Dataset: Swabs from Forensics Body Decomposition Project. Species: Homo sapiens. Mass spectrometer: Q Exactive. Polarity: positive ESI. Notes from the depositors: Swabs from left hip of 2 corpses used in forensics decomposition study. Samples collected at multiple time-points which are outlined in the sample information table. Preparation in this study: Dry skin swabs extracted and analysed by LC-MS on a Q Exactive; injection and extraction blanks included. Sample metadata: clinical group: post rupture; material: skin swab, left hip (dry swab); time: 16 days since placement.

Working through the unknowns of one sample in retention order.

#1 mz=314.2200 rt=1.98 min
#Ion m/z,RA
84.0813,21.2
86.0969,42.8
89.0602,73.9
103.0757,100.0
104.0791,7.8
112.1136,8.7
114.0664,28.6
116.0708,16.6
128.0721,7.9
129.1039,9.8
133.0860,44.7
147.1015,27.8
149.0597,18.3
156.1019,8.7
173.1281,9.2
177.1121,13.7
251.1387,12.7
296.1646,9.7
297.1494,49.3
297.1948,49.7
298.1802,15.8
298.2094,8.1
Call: Neutral losses: NH3 to 297.1948. Low-mass fragments fit 103.0757 C5H11O2+, 89.0602 C4H9O2+, 86.0969 C5H12N+, 84.0813 C5H10N+. Often a marker: 89.0602 (polyethylene glycol unit), 86.0969 (leucine or isoleucine immonium), 84.0813 (lysine or pipecolate immonium); isomers are possible.

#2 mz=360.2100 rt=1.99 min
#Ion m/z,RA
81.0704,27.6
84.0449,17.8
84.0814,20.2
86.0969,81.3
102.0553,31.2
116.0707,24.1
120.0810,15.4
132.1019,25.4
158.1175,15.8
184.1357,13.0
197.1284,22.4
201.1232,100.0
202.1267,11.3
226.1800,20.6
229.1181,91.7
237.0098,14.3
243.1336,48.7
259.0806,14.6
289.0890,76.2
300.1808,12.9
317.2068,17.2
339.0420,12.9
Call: Low-mass fragments fit 120.0810 C8H10N+, 116.0707 C5H10NO2+, 102.0553 C4H8NO2+, 86.0969 C5H12N+, 84.0814 C5H10N+, 84.0449 C4H6NO+, 81.0704 C6H9+. Often a marker: 120.0810 (phenylalanine immonium), 86.0969 (leucine or isoleucine immonium), 84.0814 (lysine or pipecolate immonium); isomers are possible.

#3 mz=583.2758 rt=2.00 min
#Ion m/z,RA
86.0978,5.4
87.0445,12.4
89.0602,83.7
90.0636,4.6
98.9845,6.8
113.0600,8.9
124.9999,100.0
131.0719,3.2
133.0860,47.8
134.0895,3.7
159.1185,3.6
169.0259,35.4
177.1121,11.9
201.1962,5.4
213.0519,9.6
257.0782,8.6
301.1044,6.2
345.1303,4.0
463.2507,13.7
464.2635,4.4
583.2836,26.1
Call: Low-mass fragments fit 113.0600 C6H9O2+, 89.0602 C4H9O2+, 87.0445 C4H7O2+. Often a marker: 89.0602 (polyethylene glycol unit); isomers are possible.

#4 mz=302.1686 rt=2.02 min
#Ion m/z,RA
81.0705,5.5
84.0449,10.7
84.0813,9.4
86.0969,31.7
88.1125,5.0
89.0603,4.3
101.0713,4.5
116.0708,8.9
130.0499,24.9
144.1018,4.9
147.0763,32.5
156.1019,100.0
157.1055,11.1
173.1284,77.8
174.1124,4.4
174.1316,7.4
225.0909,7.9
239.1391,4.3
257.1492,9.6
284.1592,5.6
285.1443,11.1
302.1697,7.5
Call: Low-mass fragments fit 147.0763 C5H11N2O3+, 116.0708 C5H10NO2+, 88.1125 C5H14N+, 86.0969 C5H12N+, 84.0813 C5H10N+, 84.0449 C4H6NO+, 81.0705 C6H9+. Often a marker: 86.0969 (leucine or isoleucine immonium); isomers are possible.

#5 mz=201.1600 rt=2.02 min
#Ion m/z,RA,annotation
81.0453,2.2,
84.0813,3.5,C5H10N+
86.0969,60.4,C5H12N+
87.1002,4.4,
88.0398,3.1,C3H6NO2+
93.0703,2.4,
95.0859,2.6,C7H11+
99.0808,5.3,C6H11O+
103.1233,5.1,C5H15N2+ (C5H6O2 lost)
112.1123,1.9,
128.1070,2.6,C7H14NO+ (C3H7NO lost)
138.1277,6.8,C9H16N+ (CH5NO2 lost)
139.1115,4.5,C9H15O+ (CH6N2O lost)
139.1229,3.4,C8H15N2+ (C2H6O2 lost)
156.1380,2.6,C9H18NO+ (CH3NO lost)
165.1385,13.4,C10H17N2+ (2 H2O lost)
175.1190,2.0,
183.1491,22.3,C10H19N2O+ (H2O lost)
184.1342,6.4,C10H18NO2+ (NH3 lost)
184.1692,25.5,
185.1733,3.4,
201.1596,100.0,precursor
Call: Ion C10H21N2O2+, likely [M+H]+ of C10H20N2O2; structure open.
Possible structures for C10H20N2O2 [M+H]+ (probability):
- 13% CC(=O)CCC(=O)NCCCCCN (in silico)
- 87% something else

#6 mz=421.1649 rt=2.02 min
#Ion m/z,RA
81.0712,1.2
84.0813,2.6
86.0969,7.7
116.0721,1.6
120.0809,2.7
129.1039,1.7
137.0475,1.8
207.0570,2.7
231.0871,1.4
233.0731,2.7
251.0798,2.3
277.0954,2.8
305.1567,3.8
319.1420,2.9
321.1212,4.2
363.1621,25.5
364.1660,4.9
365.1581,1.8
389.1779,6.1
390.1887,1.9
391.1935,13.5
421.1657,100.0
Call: Low-mass fragments fit 120.0809 C8H10N+, 86.0969 C5H12N+, 84.0813 C5H10N+. Often a marker: 86.0969 (leucine or isoleucine immonium); isomers are possible.

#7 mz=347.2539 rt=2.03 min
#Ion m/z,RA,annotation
84.0813,5.8,C5H10N+
86.0969,93.9,C5H12N+
87.1002,5.9,
98.0968,3.2,
103.1232,10.6,C5H15N2+
170.1174,8.7,C9H16NO2+
208.0603,3.3,
237.1957,19.2,C14H25N2O+
238.1797,4.9,C14H24NO2+
238.1999,2.8,
255.2062,10.5,C14H27N2O2+ (C3H8O3 lost)
275.1097,44.3,
276.1132,5.8,
284.0910,5.2,
289.1257,3.2,
301.1199,2.9,
311.2321,5.3,C17H31N2O3+ (2 H2O lost)
319.1337,3.8,
329.2429,15.3,C17H33N2O4+ (H2O lost)
347.2535,100.0,precursor
Call: Ion C17H35N2O5+, likely [M+H]+ of C17H34N2O5; structure open.
Possible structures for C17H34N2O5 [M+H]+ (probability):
- 13% NCCCCCNC(=O)CCCCCCCC(=O)OCC(O)CO (in silico)
- 4% NCCCCNC(=O)CCCCCCCCC(=O)OCC(O)CO (in silico)
- 83% something else

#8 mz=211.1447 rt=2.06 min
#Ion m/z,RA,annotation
81.0705,3.1,C6H9+
84.0813,7.7,C5H10N+
86.0969,50.7,C5H12N+
87.1011,3.0,
91.0546,3.0,C7H7+
95.0859,4.2,C7H11+
98.0605,11.7,C5H8NO+
114.0917,3.6,C6H12NO+ (C5H7NO lost)
120.0809,9.0,C8H10N+ (C3H9NO2 lost)
129.1023,4.8,C6H13N2O+ (C5H6O lost)
137.0476,4.2,
138.1276,6.1,C9H16N+ (C2H3NO2 lost)
154.0756,2.9,
155.1541,4.9,C9H19N2+ (C2O2 lost)
161.0644,5.0,
166.1225,3.4,C10H16NO+ (CH3NO lost)
183.0778,6.6,
183.1490,18.0,C10H19N2O+ (CO lost)
193.0865,3.4,
193.1345,4.0,C11H17N2O+ (H2O lost)
194.1567,3.2,
211.1441,100.0,precursor
Call: Best ion formula, uncertain: C11H19N2O2+.

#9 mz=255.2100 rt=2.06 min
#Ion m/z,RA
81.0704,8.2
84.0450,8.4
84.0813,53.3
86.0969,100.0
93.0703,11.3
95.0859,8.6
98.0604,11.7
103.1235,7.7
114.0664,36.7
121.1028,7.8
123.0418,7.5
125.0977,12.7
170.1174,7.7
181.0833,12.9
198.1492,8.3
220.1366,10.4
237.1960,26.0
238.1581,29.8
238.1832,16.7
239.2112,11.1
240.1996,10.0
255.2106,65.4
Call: Neutral losses: NH3 to 238.1832. Low-mass fragments fit 95.0859 C7H11+, 93.0703 C7H9+, 81.0704 C6H9+.

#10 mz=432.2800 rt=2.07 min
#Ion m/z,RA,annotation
87.0446,5.2,C4H7O2+
89.0602,100.0,C4H9O2+ from *CCOCCO
90.0634,4.4,
133.0859,70.8,C6H13O3+ from *CCOCCOCCO
134.0893,5.6,
177.1120,21.8,C8H17O4+ from *CCOCCOCCOCCO
221.1381,4.0,
415.2533,20.2,C18H39O10+ (NH3 lost)
416.2566,5.5,
Call: Likely Nonaethylene glycol, OCCOCCOCCOCCOCCOCCOCCOCCOCCO (C18H38O10, [M+NH4]+). Class: Organooxygen compounds.
Possible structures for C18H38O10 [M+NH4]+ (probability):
- 88% Nonaethylene glycol, OCCOCCOCCOCCOCCOCCOCCOCCOCCO
- 12% something else

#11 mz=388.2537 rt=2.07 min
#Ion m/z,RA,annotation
84.0813,8.6,
86.0969,13.9,
87.0445,7.7,C4H7O2+
89.0602,100.0,C4H9O2+ from *CCOCCO
90.0634,5.0,
114.0662,5.9,
116.0708,7.3,
118.0864,9.7,
129.1024,4.1,
131.0703,3.5,
133.0859,73.5,C6H13O3+ from *CCOCCOCCO
134.0893,5.4,
177.1120,23.3,C8H17O4+ from *CCOCCOCCOCCO
200.1029,11.8,
221.1383,3.2,
239.1489,3.3,
283.1754,3.3,
371.2269,29.4,C16H35O9+ (NH3 lost)
372.2320,7.0,
Call: Likely Octaethylene glycol, OCCOCCOCCOCCOCCOCCOCCOCCO (C16H34O9, [M+NH4]+).
Possible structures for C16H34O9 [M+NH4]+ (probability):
- 87% Octaethylene glycol, OCCOCCOCCOCCOCCOCCOCCOCCO
- 13% something else

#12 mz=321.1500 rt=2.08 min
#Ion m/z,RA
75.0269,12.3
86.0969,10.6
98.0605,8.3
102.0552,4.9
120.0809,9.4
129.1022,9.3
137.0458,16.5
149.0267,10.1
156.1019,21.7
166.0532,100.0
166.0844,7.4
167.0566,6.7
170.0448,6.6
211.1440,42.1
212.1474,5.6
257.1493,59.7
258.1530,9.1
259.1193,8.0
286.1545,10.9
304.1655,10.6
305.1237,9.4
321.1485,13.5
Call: Low-mass fragments fit 120.0809 C8H10N+, 98.0605 C5H8NO+, 86.0969 C5H12N+.

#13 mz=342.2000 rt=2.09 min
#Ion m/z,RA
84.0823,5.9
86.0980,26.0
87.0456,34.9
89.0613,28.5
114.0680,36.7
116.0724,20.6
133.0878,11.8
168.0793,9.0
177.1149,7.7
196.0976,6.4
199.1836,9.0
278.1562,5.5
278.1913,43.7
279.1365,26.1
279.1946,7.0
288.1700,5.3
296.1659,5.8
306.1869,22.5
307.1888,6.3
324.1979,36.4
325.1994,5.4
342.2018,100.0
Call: Neutral losses: 3 H2O to 288.1700.

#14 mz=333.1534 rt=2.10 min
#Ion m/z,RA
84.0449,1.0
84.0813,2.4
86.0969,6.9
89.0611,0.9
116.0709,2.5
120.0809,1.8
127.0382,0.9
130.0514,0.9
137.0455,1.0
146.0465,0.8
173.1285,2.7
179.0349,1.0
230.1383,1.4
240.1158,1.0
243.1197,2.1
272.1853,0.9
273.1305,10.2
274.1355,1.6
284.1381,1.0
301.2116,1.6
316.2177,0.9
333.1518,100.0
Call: Low-mass fragments fit 120.0809 C8H10N+, 116.0709 C5H10NO2+, 86.0969 C5H12N+, 84.0813 C5H10N+, 84.0449 C4H6NO+. Often a marker: 120.0809 (phenylalanine immonium), 86.0969 (leucine or isoleucine immonium), 84.0813 (lysine or pipecolate immonium); isomers are possible.

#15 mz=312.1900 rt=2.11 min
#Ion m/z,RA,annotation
84.0813,10.1,C5H10N+
86.0969,6.9,C5H12N+
87.0446,3.6,
89.0602,6.7,
109.1014,3.5,
114.0664,100.0,C4H8N3O+
115.0698,3.4,
124.9999,3.9,
133.0860,3.9,
137.0960,4.9,C9H13O+
154.1225,17.6,C9H16NO+
172.1330,6.8,C9H18NO2+
197.1283,6.0,C10H17N2O2+
294.1439,11.1,
294.1801,6.0,C15H24N3O3+ (H2O lost)
295.2020,8.5,
312.1909,40.3,precursor
Call: Best ion formula, uncertain: C15H26N3O4+. This scan alone may not settle the call.

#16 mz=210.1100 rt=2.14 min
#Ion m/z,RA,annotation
81.0704,0.7,C6H9+
84.0813,1.3,C5H10N+
86.0969,10.7,C5H12N+
91.0548,0.7,C7H7+
93.0702,0.6,C7H9+
95.0505,0.5,
95.0869,0.5,
98.0604,3.1,C5H8NO+
105.0703,0.8,C8H9+
109.1025,0.6,
114.0914,0.8,C6H12NO+ (C3H5NaO2 lost)
119.0869,0.7,
120.0811,1.3,C8H10N+ (CH7NaO3 lost)
129.1021,0.6,
137.0474,0.7,
138.1278,0.7,
164.1070,1.5,
165.0910,0.9,
183.1490,2.3,
193.1353,1.0,
194.1164,0.7,
210.1099,100.0,precursor
Call: Ion C9H17NNaO3+, likely [M+Na]+ of C9H17NO3; structure open. This ion alone may not settle the call.

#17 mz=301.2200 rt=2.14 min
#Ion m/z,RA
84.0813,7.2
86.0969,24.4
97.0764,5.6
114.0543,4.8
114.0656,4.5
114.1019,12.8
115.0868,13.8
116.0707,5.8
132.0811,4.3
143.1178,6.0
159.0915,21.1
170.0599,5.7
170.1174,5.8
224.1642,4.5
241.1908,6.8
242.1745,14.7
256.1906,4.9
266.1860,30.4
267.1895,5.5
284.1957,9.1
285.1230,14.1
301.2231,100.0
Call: Low-mass fragments fit 97.0764 C5H9N2+, 86.0969 C5H12N+, 84.0813 C5H10N+. Often a marker: 86.0969 (leucine or isoleucine immonium), 84.0813 (lysine or pipecolate immonium); isomers are possible.

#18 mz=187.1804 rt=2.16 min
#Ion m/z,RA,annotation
83.0861,3.9,
86.0969,100.0,C5H12N+
87.1002,7.0,
97.1016,9.1,C7H13+ (C3H10N2O lost)
107.0858,9.6,
124.1122,3.5,
125.0962,13.3,
135.0804,7.2,
142.1226,7.8,C8H16NO+ (C2H7N lost)
153.0909,6.5,
170.1174,35.5,
187.1803,11.3,precursor
Call: Ion C10H23N2O+, likely [M+H]+ of C10H22N2O; structure open.

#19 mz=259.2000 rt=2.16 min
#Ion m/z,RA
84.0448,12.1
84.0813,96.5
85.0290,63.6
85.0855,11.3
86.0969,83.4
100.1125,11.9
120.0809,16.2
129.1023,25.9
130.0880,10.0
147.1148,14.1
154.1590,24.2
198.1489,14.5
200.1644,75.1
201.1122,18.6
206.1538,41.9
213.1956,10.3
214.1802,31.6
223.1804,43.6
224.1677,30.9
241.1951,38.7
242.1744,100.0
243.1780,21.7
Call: Neutral losses: NH3 to 242.1744, 2 H2O to 223.1804, CH3NO to 214.1802, CH2O2 to 213.1956. Tentative formulas, best first: C13H27N2O3+ (score 0.76, explains 76%). If right, neutral C13H26N2O3, [M+H]+. Assuming C13H27N2O3+: fragments: 242.1744 C13H24NO3+, 223.1804 C13H23N2O+, 214.1802 C12H24NO2+, 213.1956 C12H25N2O+, 206.1538 C13H20NO+, 200.1644 C11H22NO2+, 198.1489 C11H20NO2+, 154.1590 C10H20N+, 129.1023 C6H13N2O+, 120.0809 C8H10N+, 100.1125 C6H14N+, 86.0969 C5H12N+, 85.0290 C4H5O2+, 84.0813 C5H10N+, 84.0448 C4H6NO+.

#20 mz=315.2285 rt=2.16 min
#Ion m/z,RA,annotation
84.0450,6.0,C4H6NO+
84.0813,23.7,C5H10N+
86.0969,97.4,C5H12N+
103.1232,7.6,C5H15N2+
114.0552,9.9,C5H8NO2+
114.0665,11.9,
116.0711,5.2,C5H10NO2+
128.0708,8.3,C6H10NO2+
129.1022,8.0,C6H13N2O+
149.0597,11.4,C9H9O2+
157.1335,49.0,C8H17N2O+
185.1282,14.1,C9H17N2O2+
194.1206,4.7,
225.1236,4.4,
252.1641,4.8,
279.2068,4.9,C16H27N2O2+ (2 H2O lost)
280.1905,15.0,C16H26NO3+ (H2O + NH3 lost)
281.1960,4.3,
297.2169,13.0,C16H29N2O3+ (H2O lost)
298.2066,11.9,
311.0830,5.3,
315.2283,100.0,precursor
Call: Best ion formula, uncertain: C16H31N2O4+.

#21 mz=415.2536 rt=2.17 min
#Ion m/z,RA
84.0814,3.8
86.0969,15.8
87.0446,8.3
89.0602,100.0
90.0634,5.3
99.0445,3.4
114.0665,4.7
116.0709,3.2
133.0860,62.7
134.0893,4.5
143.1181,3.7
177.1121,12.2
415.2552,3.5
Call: Low-mass fragments fit 89.0602 C4H9O2+, 87.0446 C4H7O2+, 86.0969 C5H12N+. Often a marker: 89.0602 (polyethylene glycol unit), 86.0969 (leucine or isoleucine immonium); isomers are possible. Tentative formulas, best first: C19H35N4O6+ (score 0.45, explains 92%).

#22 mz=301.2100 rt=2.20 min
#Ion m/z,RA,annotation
84.0813,13.6,C5H10N+
86.0969,100.0,C5H12N+
87.1001,4.3,
103.1233,6.2,C5H15N2+
112.0759,10.0,C6H10NO+
113.1075,4.6,C6H13N2+
116.0707,5.8,C5H10NO2+
129.1022,13.3,C6H13N2O+
132.1019,5.5,C6H14NO2+
135.0804,12.7,C9H11O+
141.1018,3.6,
143.1178,33.9,C7H15N2O+
153.0908,4.8,C9H13O2+
163.0751,8.8,C10H11O2+
171.1125,10.7,C8H15N2O2+
237.1959,3.6,
238.1793,6.3,C14H24NO2+ (CH5NO2 lost)
256.1901,20.0,C14H26NO3+ (CH3NO lost)
265.1907,8.5,C15H25N2O2+ (2 H2O lost)
266.1711,4.2,
283.2012,6.7,C15H27N2O3+ (H2O lost)
301.2117,99.4,precursor
Call: Best ion formula, uncertain: C15H29N2O4+.
